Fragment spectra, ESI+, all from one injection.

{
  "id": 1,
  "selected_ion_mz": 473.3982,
  "peak_list": [[111.1158,8,"C8H15+"],[149.0931,8],[165.0908,26],[207.1001,100,"C12H15O3+"],[208.1057,12],[267.1702,5],[430.4030,14],[431.3969,6],[471.3318,40],[473.3951,36,"C31H53O3+ precursor"]]
}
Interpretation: Tentatively alpha-TOCHOPHERYL ACETATE, CC(=O)Oc1c(C)c(C)c2c(c1C)CCC(C)(CCCC(C)CCCC(C)CCCC(C)C)O2 or a related isomer (C31H52O3, [M+H]+). This scan alone may not settle the call. Estimated probability 0.54. RT 10.0 min.
Chance of each structure for C31H52O3 [M+H]+: alpha-TOCHOPHERYL ACETATE, CC(=O)Oc1c(C)c(C)c2c(c1C)CCC(C)(CCCC(C)CCCC(C)CCCC(C)C)O2: 54%; CC(=O)Oc1c(C)c(C)c(O)c(CCC(C)=CCCC(C)CCCC(C)CCCC(C)C)c1C: 5%; C=C(CCCC(C)CCCC(C)CCCC(C)C)CCc1c(C)c(OC(C)=O)c(C)c(C)c1O: 3%; not listed: 38%

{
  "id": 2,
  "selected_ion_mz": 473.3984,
  "peak_list": [[111.1146,5],[125.1331,5],[149.0935,7],[165.0910,27],[207.1005,100,"C12H15O3+"],[208.1042,12],[430.3833,8],[431.4063,6],[471.3298,23],[473.4001,35,"C31H53O3+ precursor"]]
}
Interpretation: Tentatively alpha-TOCHOPHERYL ACETATE, CC(=O)Oc1c(C)c(C)c2c(c1C)CCC(C)(CCCC(C)CCCC(C)CCCC(C)C)O2 or a related isomer (C31H52O3, [M+H]+). This scan alone may not settle the call. Estimated probability 0.54. RT 10.0 min.
Chance of each structure for C31H52O3 [M+H]+: alpha-TOCHOPHERYL ACETATE, CC(=O)Oc1c(C)c(C)c2c(c1C)CCC(C)(CCCC(C)CCCC(C)CCCC(C)C)O2: 54%; CC(=O)Oc1c(C)c(C)c(O)c(CCC(C)=CCCC(C)CCCC(C)CCCC(C)C)c1C: 5%; C=C(CCCC(C)CCCC(C)CCCC(C)C)CCc1c(C)c(OC(C)=O)c(C)c(C)c1O: 3%; not listed: 38%

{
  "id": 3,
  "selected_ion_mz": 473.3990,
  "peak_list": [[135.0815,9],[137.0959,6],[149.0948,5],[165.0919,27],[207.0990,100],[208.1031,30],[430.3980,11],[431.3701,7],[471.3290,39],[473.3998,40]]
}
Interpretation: Ion formula C31H53O3+; adduct and structure open. This scan alone may not settle the call. RT 10.0 min.

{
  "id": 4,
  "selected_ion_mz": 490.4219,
  "peak_list": [[137.0954,10,"C9H13O+"],[149.0950,12,"C10H13O+"],[165.0890,33,"C10H13O2+"],[207.0990,100,"C12H15O3+"],[208.1044,8],[473.3974,57],[474.4038,39,"C31H54O3+•"],[487.3221,8],[487.3604,25],[488.3613,9]]
}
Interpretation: Best ion formula, uncertain: C31H56NO3+. This ion alone may not settle the call. Estimated probability 0.71. RT 10.0 min.

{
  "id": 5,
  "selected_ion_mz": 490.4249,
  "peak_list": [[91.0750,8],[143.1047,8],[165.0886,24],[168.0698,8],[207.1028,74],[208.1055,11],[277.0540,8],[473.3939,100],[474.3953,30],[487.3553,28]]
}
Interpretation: By mass alone: 91.0750 C4H11O2+. Tentative formulas, best first: C31H56NO3+, score 0.13. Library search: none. RT 10.0 min.

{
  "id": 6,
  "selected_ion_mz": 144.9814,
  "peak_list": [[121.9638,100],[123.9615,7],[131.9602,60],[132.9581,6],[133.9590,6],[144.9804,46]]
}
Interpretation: Likely inorganic or metal-containing ion. Estimated probability 0.80. RT 10.0 min.

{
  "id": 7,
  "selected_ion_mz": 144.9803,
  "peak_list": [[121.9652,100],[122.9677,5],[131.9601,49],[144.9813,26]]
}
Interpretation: Likely inorganic or metal-containing ion. Estimated probability 0.80. RT 10.1 min.

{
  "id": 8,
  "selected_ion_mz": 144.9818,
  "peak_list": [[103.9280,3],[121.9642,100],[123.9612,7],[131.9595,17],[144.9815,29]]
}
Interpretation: Likely inorganic or metal-containing ion. Estimated probability 0.80. RT 10.1 min.

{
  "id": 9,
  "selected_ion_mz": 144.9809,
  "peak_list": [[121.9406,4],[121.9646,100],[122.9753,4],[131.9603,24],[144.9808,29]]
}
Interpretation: Ion formula C2H7ClO3P+; adduct and structure open. This scan alone may not settle the call. Some main peaks are unassigned, so the spectrum may be mixed. RT 10.1 min.

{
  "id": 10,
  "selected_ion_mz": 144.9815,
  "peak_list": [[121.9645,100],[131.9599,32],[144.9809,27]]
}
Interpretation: Best ion formula, uncertain: C2H7ClO3P+. This scan alone may not settle the call. Some main peaks are unassigned, so the spectrum may be mixed. RT 10.1 min.

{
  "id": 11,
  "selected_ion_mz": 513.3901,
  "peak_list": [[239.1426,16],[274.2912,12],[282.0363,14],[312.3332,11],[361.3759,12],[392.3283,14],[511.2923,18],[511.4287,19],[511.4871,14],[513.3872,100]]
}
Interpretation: Best ion formula, uncertain: C33H53O4+. This scan alone may not settle the call. RT 10.2 min.

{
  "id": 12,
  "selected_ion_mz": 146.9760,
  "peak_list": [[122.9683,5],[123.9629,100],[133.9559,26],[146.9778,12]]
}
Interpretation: Likely inorganic or metal-containing ion. Estimated probability 0.80. RT 10.2 min.

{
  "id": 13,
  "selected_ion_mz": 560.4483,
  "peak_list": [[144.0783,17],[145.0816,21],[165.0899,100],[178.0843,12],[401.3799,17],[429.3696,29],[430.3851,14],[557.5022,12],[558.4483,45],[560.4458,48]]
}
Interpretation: By mass alone: 165.0899 C10H13O2+. Formula: undetermined. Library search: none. RT 10.2 min.

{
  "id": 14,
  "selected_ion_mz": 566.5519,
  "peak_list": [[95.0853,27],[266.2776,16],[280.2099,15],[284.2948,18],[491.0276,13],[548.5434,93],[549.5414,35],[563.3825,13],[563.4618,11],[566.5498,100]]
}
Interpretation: By mass alone: 95.0853 C7H11+. Formula: undetermined. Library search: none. RT 10.2 min.

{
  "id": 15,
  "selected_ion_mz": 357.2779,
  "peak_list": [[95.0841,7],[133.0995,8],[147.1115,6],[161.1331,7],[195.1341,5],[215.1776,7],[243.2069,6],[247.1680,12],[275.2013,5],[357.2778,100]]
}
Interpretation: Ion formula C24H37O2+; adduct and structure open. RT 10.2 min.

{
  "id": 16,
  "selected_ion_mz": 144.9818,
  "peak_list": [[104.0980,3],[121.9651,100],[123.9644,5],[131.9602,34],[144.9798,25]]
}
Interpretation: Likely inorganic or metal-containing ion. Estimated probability 0.80. RT 10.3 min.

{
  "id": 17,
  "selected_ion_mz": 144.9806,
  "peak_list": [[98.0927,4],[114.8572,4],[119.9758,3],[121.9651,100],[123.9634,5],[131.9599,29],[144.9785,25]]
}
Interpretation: Likely inorganic or metal-containing ion. Estimated probability 0.80. RT 10.3 min.

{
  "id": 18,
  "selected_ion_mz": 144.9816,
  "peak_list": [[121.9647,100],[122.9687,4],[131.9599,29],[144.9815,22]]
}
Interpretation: Likely inorganic or metal-containing ion. Estimated probability 0.80. RT 10.3 min.

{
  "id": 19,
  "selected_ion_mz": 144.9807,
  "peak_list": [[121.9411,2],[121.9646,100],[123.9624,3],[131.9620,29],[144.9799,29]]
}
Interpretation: Likely inorganic or metal-containing ion. Estimated probability 0.80. RT 10.3 min.

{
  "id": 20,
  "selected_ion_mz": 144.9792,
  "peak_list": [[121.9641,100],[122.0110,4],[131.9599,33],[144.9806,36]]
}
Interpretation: Likely inorganic or metal-containing ion. This scan alone may not settle the call. Estimated probability 0.78. RT 10.4 min.

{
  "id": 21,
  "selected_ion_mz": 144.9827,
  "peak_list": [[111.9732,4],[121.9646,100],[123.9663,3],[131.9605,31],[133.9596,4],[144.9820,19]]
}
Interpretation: Best ion formula, uncertain: C5H2N2NaS+. This scan alone may not settle the call. Some main peaks are unassigned, so the spectrum may be mixed. RT 10.4 min.

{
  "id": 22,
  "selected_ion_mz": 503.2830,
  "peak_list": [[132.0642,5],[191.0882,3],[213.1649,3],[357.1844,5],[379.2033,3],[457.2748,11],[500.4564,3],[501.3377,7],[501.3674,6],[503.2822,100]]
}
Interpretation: Precursor loses CH2O2 to 457.2748. By mass alone: 132.0642 C5H10NO3+. Formula: undetermined. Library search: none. RT 10.4 min.

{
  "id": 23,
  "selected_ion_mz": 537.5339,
  "peak_list": [[87.0445,5],[233.1289,5],[281.2975,18],[282.2421,5],[282.2780,100,"C18H36NO+"],[283.2800,20],[299.3071,6],[519.8836,5],[534.3704,6],[537.5350,36,"C34H69N2O2+ precursor"]]
}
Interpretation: Tentatively N-[2-(hexadecanoylamino)ethyl]hexadecanamide, CCCCCCCCCCCCCCCC(=O)NCCNC(=O)CCCCCCCCCCCCCCC or a related isomer (C34H68N2O2, [M+H]+). Estimated probability 0.68. RT 10.4 min.
Chance of each structure for C34H68N2O2 [M+H]+: N-[2-(hexadecanoylamino)ethyl]hexadecanamide, CCCCCCCCCCCCCCCC(=O)NCCNC(=O)CCCCCCCCCCCCCCC: 68%; not listed: 32%

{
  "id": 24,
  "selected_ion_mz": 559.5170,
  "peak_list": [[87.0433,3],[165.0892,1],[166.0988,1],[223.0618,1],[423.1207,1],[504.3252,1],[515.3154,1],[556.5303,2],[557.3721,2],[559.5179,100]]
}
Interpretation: By mass alone: 87.0433 C4H7O2+. Formula: undetermined. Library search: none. RT 10.4 min.

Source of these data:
Organism or sample type: Homo sapiens
Acquired on: maXis impact HD
Method: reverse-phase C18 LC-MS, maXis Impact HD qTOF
Extract: 90% ethanol-water
Material: stool (fecal swab)
Study: American Gut Phase 1 - Metabolomics
Accession: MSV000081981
